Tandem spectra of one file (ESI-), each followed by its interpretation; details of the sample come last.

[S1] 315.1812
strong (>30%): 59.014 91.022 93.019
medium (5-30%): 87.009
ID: Best ion formula, uncertain: C16H27O6-. This scan alone may not settle the call. The spectrum may be mixed. It comes off at 1157 s. Collision energy 30.
Fragment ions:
  93.019 C2H5O4-
  87.009 C3H3O3-
  59.014 C2H3O2-

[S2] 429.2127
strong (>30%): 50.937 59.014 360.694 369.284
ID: Best ion formula, uncertain: C21H33O9-. This ion alone may not settle the call. Much of the strong signal is not assigned to this ion. The spectrum may be mixed. It comes off at 1157 s. Collision energy 30.

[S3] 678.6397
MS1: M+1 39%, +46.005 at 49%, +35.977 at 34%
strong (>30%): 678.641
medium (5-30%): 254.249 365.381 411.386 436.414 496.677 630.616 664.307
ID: Ion formula C43H84NO4-; adduct and structure open. This scan alone may not settle the call. It comes off at 1157 s. Collision energy 30.

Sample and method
Acquired on: Thermo Orbitrap ID-X Tribrid
Sample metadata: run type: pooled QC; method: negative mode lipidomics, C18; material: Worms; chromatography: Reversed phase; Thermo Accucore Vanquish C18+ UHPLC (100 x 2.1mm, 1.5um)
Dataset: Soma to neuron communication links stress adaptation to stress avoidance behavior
